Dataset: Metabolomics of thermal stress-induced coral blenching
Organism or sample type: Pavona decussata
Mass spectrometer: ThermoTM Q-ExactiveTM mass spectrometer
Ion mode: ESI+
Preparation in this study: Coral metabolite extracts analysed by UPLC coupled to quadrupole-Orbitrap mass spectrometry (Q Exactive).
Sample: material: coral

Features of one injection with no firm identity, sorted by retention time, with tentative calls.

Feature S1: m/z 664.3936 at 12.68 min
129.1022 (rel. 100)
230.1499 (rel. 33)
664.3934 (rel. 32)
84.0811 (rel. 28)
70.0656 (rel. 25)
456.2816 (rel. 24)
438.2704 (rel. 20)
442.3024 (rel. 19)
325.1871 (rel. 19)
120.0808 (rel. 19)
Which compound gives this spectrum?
By mass alone: 129.1022 C6H13N2O+, 120.0808 C8H10N+, 84.0811 C5H10N+, 70.0656 C4H8N+. Formula: undetermined. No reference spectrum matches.

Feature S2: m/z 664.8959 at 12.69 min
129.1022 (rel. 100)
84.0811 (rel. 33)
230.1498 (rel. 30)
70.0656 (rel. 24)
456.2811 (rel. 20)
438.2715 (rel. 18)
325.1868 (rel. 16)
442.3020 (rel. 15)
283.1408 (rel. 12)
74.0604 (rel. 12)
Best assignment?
By mass alone: 129.1022 C6H13N2O+, 84.0811 C5H10N+, 74.0604 C3H8NO+, 70.0656 C4H8N+. Formula: undetermined. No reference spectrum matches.

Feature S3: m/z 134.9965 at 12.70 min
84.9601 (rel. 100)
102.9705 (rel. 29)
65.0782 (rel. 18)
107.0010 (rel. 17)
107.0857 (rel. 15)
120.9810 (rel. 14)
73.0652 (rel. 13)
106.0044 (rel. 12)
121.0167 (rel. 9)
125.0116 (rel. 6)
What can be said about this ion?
Likely metal adduct ion. Estimated probability 0.83.

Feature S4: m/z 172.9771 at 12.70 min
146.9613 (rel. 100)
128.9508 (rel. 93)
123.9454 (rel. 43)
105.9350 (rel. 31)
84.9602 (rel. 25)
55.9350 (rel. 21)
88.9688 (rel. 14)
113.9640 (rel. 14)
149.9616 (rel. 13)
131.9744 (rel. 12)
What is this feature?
Likely inorganic or metal-containing ion. Estimated probability 0.80.

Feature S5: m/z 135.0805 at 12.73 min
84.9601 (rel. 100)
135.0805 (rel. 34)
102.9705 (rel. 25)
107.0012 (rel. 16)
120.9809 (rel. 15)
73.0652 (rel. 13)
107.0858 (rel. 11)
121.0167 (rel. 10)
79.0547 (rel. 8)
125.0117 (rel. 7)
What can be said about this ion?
Best ion formula, uncertain: C9H11O+. Some main peaks are unassigned, so the spectrum may be mixed.

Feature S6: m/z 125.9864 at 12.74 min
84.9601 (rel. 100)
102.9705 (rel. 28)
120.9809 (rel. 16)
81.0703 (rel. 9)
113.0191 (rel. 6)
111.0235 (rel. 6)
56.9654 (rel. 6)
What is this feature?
Reads as calcium adduct ion (CaC3H4NO2+). Estimated probability 0.65.

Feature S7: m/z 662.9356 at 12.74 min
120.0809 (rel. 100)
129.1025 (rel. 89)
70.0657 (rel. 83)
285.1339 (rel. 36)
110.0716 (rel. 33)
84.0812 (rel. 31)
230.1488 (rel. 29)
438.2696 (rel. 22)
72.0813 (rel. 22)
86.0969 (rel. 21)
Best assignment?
By mass alone: 129.1025 C6H13N2O+, 120.0809 C8H10N+, 110.0716 C5H8N3+, 86.0969 C5H12N+, 84.0812 C5H10N+, 72.0813 C4H10N+, 70.0657 C4H8N+. Formula: undetermined. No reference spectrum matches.

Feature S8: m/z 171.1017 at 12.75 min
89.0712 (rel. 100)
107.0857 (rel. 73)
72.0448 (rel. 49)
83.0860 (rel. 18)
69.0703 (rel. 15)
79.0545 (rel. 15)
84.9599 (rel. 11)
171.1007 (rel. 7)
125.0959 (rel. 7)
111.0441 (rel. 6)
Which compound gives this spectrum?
Composition C9H15O3+; not identified further.

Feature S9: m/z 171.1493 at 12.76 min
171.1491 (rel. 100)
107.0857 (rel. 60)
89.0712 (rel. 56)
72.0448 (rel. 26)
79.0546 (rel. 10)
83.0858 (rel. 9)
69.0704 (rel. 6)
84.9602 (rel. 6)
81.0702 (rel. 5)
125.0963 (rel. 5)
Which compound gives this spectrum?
Tentatively 3-Cyclohexyl-1,1-dimethylurea, CN(C)C(=O)NC1CCCCC1 (C9H18N2O, [M+H]+). Estimated probability 0.55.
Peak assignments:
- 69.0704 = C5H9+ loss of C4H10N2O
- 72.0448 = C3H6NO+ loss of C6H13N
- 79.0546 = C6H7+ loss of C3H12N2O
- 81.0702 = C6H9+ loss of C3H10N2O
- 83.0858 = C6H11+ loss of C3H8N2O
- 89.0712 = C3H9N2O+ loss of C6H10
- 107.0857 = C8H11+ loss of CH8N2O
- 125.0963 = C8H13O+ loss of CH6N2
- 171.1491 = C9H19N2O+ (precursor)
Ranked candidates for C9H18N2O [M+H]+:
- 3-Cyclohexyl-1,1-dimethylurea, CN(C)C(=O)NC1CCCCC1 0.55
- something else 0.45

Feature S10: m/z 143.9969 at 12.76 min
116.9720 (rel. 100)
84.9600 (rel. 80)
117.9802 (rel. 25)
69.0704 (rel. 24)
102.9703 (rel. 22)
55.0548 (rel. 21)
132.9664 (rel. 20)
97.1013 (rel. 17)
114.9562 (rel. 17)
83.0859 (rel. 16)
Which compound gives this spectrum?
Likely inorganic or metal-containing ion. Estimated probability 0.80.

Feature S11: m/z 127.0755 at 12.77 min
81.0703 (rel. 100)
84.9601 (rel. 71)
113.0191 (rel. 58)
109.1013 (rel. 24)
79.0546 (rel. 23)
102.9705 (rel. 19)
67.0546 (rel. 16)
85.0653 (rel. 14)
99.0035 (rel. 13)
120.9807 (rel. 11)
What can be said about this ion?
C7H11O2+; most likely C7H10O2 as [M+H]+. No structure assigned. Some main peaks are unassigned, so the spectrum may be mixed.

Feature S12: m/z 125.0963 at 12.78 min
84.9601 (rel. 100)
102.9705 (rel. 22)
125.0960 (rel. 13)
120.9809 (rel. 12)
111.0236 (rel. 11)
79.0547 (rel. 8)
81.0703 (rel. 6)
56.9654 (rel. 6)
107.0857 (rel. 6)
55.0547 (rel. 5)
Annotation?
C8H13O+; most likely C8H12O as [M+H]+. No structure assigned. Some main peaks are unassigned, so the spectrum may be mixed.

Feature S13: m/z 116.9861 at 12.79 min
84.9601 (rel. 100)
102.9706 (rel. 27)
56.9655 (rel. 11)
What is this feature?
Likely inorganic or metal-containing ion. Estimated probability 0.80.

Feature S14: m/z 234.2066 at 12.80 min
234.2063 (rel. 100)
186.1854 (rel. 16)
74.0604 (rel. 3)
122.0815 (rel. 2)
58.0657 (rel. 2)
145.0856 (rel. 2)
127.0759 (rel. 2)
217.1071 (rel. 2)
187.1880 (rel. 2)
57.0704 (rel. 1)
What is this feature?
C12H28NO3+; most likely C12H27NO3 as [M+H]+. No structure assigned. Class: Organonitrogen compounds. Estimated probability 0.76.
Peak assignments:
- 57.0704 = C4H9+ loss of C8H19NO3
- 58.0657 = C3H8N+ loss of C9H20O3
- 74.0604 = C3H8NO+ loss of C9H20O2
- 122.0815 = C4H12NO3+ loss of C8H16
- 127.0759 = C7H11O2+ loss of C5H17NO
- 186.1854 = C11H24NO+ loss of CH4O2
- 234.2063 = C12H28NO3+ (precursor)
Ranked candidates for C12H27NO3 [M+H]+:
- N,N-bis(2-hydroxyethyl)octan-1-amine oxide, CCCCCCCC[N+]([O-])(CCO)CCO 0.52
- CCCCC(CC)C[N+]([O-])(CCO)CCO (in silico) 0.03
- something else 0.45

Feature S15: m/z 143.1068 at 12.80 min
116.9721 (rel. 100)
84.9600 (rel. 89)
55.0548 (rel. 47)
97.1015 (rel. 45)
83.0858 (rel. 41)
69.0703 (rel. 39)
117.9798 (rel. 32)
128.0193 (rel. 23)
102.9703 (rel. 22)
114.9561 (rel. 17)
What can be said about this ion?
C8H15O2+; most likely C8H14O2 as [M+H]+. No structure assigned. Some main peaks are unassigned, so the spectrum may be mixed.
